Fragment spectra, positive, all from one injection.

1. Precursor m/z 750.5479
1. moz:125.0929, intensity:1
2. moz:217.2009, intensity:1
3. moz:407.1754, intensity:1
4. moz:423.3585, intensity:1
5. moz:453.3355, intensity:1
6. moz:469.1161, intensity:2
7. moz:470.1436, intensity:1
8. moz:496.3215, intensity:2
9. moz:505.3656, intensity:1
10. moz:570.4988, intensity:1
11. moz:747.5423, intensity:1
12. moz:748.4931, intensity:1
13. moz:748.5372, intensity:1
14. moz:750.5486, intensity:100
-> Ion formula C41H77NNaO9+; adduct and structure open. This ion alone may not settle the call. RT 8.8 min.

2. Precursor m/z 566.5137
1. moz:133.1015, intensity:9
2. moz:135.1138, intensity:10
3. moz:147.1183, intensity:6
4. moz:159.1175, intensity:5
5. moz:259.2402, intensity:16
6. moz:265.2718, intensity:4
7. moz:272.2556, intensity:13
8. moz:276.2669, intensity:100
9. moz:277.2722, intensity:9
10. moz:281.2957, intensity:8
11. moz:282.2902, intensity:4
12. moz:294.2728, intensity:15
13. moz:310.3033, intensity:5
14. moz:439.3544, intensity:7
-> Ion formula probably C35H68NO4+. This scan alone may not settle the call. Confidence 0.89. RT 9.4 min.
Peak formulas, by exact mass: m/z 133.1015 C10H13+; m/z 159.1175 C12H15+; m/z 276.2669 C19H34N+

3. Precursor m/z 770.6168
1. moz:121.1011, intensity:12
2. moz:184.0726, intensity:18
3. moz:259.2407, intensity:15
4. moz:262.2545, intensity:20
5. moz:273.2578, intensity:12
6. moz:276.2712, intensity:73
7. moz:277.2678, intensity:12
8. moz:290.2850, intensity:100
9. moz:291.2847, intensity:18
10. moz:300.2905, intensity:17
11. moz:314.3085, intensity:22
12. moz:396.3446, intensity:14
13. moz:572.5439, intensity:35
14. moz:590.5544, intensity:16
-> Ion formula probably C44H84NO9+. This scan alone may not settle the call. RT 9.5 min.

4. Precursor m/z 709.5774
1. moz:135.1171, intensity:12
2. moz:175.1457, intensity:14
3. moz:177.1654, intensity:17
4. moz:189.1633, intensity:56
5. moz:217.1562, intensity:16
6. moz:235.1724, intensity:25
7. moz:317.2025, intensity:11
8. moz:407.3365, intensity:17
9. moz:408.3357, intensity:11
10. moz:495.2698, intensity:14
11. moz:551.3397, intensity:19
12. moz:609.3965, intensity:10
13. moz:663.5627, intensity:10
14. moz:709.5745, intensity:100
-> Ion formula probably C46H77O5+. This scan alone may not settle the call. RT 10.5 min.

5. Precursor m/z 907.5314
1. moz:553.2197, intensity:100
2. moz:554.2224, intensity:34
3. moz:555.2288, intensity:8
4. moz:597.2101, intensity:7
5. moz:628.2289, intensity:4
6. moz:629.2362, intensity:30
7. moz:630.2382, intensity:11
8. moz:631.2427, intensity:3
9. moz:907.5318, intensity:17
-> Ion formula probably C55H72N4NaO6+. Confidence 0.51. RT 11.4 min.
Peak formulas, by exact mass: m/z 553.2197 C33H30N4NaO3+; m/z 555.2288 C36H31N2O4+; m/z 597.2101 C34H30N4NaO5+; m/z 907.5318 C55H72N4NaO6+ (precursor)
Ranked candidates for C55H72N4O6 [M+Na]+: Pheophytin-b, C=Cc1c(C)c2cc3nc(c4c5[nH]c(cc6nc(cc1[nH]2)C(C=O)=C6CC)c(C)c5C(=O)C4C(=O)OC)C(CCC(=O)OCC=C(C)CCCC(C)CCCC(C)CCCC(C)C)C3C: 0.13; something else: 0.87

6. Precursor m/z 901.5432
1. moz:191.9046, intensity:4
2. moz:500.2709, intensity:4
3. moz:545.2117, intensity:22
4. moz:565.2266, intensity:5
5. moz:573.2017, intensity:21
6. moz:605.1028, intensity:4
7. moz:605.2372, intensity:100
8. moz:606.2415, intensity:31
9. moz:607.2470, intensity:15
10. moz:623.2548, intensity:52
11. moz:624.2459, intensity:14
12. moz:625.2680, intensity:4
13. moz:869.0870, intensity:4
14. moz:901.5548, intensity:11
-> Ion formula probably C55H73N4O7+. This scan alone may not settle the call. RT 11.8 min.

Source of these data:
Sample origin: Atta texana
MS platform: maXis
Study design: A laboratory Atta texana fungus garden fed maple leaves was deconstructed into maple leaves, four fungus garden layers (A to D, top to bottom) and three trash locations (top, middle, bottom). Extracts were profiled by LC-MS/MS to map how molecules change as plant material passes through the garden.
This injection: extract: dichloromethane-methanol (2:1); method: C18 reversed phase LC, maXis Q-TOF, ESI positive; setting: fungus garden layer B; material: fungus garden
Dataset: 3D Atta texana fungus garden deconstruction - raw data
Tags: Atta texana, Fungus-growing Atta texana
